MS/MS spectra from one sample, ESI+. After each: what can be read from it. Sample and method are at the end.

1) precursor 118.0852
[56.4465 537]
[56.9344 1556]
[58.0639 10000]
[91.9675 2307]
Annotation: Ion formula C5H12NO2+; adduct and structure open. (p = 0.94). RT 55 s.
Peaks:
m/z 58.0639 C3H8N+ (loss of C2H4O2)

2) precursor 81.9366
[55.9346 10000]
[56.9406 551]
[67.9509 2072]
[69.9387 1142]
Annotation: Reads as inorganic or metal-containing ion. (p = 0.80). RT 27 s.

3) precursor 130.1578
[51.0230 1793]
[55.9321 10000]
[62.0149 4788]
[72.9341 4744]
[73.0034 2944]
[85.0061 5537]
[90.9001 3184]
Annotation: Ion formula C8H20N+; adduct and structure open. This scan alone may not settle the call. Much of the strong signal is not assigned to this ion. RT 64 s.

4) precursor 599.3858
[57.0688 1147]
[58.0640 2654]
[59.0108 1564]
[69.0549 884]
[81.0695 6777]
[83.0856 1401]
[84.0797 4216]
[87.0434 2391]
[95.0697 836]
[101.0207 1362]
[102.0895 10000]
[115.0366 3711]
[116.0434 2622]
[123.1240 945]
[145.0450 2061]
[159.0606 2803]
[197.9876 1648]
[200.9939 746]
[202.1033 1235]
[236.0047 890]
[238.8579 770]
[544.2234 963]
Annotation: Small ions: 87.0434 C4H7O2+, 84.0797 C5H10N+, 83.0856 C6H11+, 58.0640 C3H8N+, 57.0688 C4H9+. RT 69 s.

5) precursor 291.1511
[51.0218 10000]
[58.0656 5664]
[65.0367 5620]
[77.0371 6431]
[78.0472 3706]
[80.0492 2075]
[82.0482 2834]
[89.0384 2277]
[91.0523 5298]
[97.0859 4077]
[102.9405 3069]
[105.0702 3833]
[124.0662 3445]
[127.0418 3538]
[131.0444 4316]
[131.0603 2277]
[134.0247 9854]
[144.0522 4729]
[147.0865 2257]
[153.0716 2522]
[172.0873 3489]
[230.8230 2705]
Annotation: Small ions: 105.0702 C8H9+, 89.0384 C7H5+, 58.0656 C3H8N+. RT 65 s.

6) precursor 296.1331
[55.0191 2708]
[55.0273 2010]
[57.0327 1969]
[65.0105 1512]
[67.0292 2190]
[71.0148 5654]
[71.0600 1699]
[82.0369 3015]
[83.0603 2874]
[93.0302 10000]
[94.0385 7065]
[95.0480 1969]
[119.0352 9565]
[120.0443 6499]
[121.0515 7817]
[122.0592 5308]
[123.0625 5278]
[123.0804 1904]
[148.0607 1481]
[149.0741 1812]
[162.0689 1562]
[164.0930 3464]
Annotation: Likely N6,N6-Dimethyladenosine, CN(C)c1ncnc2c1ncn2C1OC(CO)C(O)C1O (C12H17N5O4, [M+H]+). (p = 0.79). RT 45 s.
Candidates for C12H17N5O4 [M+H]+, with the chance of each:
N6,N6-Dimethyladenosine, CN(C)c1ncnc2c1ncn2C1OC(CO)C(O)C1O: 79%
not listed: 21%
Peaks:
m/z 55.0191 C3H3O+
m/z 55.0273 C2H3N2+
m/z 57.0327 C3H5O+
m/z 67.0292 C3H3N2+
m/z 71.0600 C3H7N2+
m/z 83.0603 C4H7N2+
m/z 94.0385 C4H4N3+
m/z 95.0480 C6H7O+
m/z 119.0352 C5H3N4+
m/z 120.0443 C7H6NO+
m/z 121.0515 C5H5N4+
m/z 122.0592 C7H8NO+
m/z 123.0804 C8H11O+
m/z 164.0930 C7H10N5+ (piece *n1cnc2c(N(C)C)ncnc21)

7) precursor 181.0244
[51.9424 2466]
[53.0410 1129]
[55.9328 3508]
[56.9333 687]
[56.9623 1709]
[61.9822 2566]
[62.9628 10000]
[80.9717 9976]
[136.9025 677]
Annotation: Reads as inorganic or metal-containing ion. (p = 0.80). RT 33 s.

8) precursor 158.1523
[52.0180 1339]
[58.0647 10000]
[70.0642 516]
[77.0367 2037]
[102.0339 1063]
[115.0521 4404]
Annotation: Tentative composition C9H20NO+. This scan alone may not settle the call. (p = 0.68). RT 23 s.
Peaks:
m/z 58.0647 C3H8N+
m/z 70.0642 C4H8N+ (loss of C5H12O)

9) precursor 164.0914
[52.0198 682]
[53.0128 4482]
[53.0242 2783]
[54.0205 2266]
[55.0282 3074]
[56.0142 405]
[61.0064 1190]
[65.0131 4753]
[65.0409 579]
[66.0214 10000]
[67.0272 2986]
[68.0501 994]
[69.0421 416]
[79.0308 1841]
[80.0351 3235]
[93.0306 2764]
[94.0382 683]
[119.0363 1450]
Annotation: Likely 6-dimethylaminopurine, CN(C)c1ncnc2nc[nH]c12 (C7H9N5, [M+H]+). (p = 0.86). RT 34 s.
Candidates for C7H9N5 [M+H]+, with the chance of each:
6-dimethylaminopurine, CN(C)c1ncnc2nc[nH]c12: 86%
not listed: 14%
Peaks:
m/z 53.0128 C2HN2+
m/z 55.0282 C2H3N2+
m/z 65.0131 C3HN2+ (loss of C4H9N3)
m/z 68.0501 C4H6N+ (loss of C3H4N4)
m/z 94.0382 C4H4N3+ (loss of C3H6N2)
m/z 119.0363 C5H3N4+ (loss of C2H7N)

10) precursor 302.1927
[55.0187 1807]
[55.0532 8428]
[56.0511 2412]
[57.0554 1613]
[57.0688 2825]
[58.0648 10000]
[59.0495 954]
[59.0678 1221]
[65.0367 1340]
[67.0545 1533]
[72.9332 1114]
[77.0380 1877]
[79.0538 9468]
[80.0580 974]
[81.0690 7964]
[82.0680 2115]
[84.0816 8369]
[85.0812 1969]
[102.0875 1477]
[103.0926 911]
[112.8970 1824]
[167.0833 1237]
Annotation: Likely formula C15H27NO5 ([M+H]+, ion C15H28NO5+). (p = 0.79). RT 42 s.
Candidates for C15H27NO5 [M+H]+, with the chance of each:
CC1(C)CC(OC(=O)CCC(=O)O)CC(C)(C)N1CCO: 11%
CC1(C)CC(O)CC(C)(C)N1CCOC(=O)CCC(=O)O: 4%
not listed: 85%
Peaks:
m/z 55.0187 C3H3O+
m/z 55.0532 C4H7+
m/z 57.0688 C4H9+
m/z 58.0648 C3H8N+
m/z 59.0495 C3H7O+
m/z 65.0367 C5H5+
m/z 67.0545 C5H7+
m/z 77.0380 C6H5+
m/z 79.0538 C6H7+
m/z 81.0690 C6H9+
m/z 84.0816 C5H10N+

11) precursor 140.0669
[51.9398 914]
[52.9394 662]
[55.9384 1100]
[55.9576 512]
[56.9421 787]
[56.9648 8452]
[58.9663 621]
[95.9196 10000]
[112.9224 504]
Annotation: Tentative composition C5H11NNaO2+. Another ion of the same compound would help confirm this. Much of the strong signal is not assigned to this ion. RT 19 s.

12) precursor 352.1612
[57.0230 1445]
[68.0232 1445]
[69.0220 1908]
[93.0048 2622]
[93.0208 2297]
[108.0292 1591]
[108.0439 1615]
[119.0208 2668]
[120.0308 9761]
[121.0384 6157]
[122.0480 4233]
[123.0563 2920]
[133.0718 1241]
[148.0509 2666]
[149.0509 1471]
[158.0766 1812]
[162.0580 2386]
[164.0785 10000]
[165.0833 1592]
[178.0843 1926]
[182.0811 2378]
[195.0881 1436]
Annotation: Candidate ion formulas, none certain: C13H27N3O6P+, score 0.08. RT 70 s.

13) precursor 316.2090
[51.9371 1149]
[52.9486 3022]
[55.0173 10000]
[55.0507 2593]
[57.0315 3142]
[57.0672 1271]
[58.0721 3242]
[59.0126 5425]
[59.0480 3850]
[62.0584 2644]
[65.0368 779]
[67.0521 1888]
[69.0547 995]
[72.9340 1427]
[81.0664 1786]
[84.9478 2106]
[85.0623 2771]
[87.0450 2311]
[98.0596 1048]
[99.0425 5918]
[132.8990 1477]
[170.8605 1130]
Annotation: Likely formula C16H29NO5 ([M+H]+, ion C16H30NO5+). This scan alone may not settle the call. (p = 0.70). RT 57 s.
Peaks:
m/z 55.0173 C3H3O+
m/z 59.0126 C2H3O2+
m/z 59.0480 C3H7O+
m/z 62.0584 C2H8NO+
m/z 65.0368 C5H5+
m/z 87.0450 C4H7O2+
m/z 98.0596 C5H8NO+
m/z 99.0425 C5H7O2+

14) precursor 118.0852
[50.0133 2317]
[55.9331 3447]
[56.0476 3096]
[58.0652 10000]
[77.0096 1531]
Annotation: Ion formula C5H12NO2+; adduct and structure open. This scan alone may not settle the call. Much of the strong signal is not assigned to this ion. RT 14 s.

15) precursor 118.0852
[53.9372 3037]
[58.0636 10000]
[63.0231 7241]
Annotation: Ion formula C5H12NO2+; adduct and structure open. RT 32 s.

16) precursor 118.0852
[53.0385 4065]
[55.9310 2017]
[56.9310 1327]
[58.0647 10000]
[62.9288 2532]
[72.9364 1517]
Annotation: Ion formula C5H12NO2+; adduct and structure open. This scan alone may not settle the call. (p = 0.97). RT 56 s.
Peaks:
m/z 53.0385 C4H5+ (loss of CH7NO2)
m/z 58.0647 C3H8N+ (loss of C2H4O2)

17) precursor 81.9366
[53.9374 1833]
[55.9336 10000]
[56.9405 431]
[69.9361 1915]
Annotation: Reads as inorganic or metal-containing ion. (p = 0.80). RT 53 s.

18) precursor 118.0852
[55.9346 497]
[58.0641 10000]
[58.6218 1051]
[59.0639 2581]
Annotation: Ion formula C5H12NO2+; adduct and structure open. (p = 0.96). RT 36 s.
Peaks:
m/z 58.0641 C3H8N+ (loss of C2H4O2)

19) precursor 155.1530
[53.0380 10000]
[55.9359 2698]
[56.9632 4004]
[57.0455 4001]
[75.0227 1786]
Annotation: Tentative composition C9H19N2+. (p = 0.52). RT 62 s.
Peaks:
m/z 53.0380 C4H5+
m/z 57.0455 C2H5N2+ (loss of C7H14)

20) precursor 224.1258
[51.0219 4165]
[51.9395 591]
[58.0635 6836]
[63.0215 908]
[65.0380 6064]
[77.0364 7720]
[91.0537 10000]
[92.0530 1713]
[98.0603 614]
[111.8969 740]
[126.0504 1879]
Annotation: Ion formula C12H18NO3+; adduct and structure open. This scan alone may not settle the call. (p = 0.96). RT 12 s.
Peaks:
m/z 51.0219 C4H3+
m/z 58.0635 C3H8N+
m/z 63.0215 C5H3+
m/z 65.0380 C5H5+
m/z 91.0537 C7H7+
m/z 98.0603 C5H8NO+

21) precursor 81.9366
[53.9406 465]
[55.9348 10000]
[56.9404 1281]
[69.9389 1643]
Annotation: Reads as inorganic or metal-containing ion. (p = 0.80). RT 6 s.

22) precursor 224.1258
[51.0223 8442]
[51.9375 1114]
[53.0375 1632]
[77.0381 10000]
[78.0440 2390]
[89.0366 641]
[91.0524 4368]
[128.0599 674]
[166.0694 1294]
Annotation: Tentative composition C12H18NO3+. This scan alone may not settle the call. (p = 0.89). RT 54 s.
Peaks:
m/z 51.0223 C4H3+
m/z 53.0375 C4H5+
m/z 77.0381 C6H5+
m/z 91.0524 C7H7+

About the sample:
Species: Antarctic bacteria
MS platform: Agilent QTOF
Sample: medium: ES; treatment: sodium nitroprusside (SNP)
Data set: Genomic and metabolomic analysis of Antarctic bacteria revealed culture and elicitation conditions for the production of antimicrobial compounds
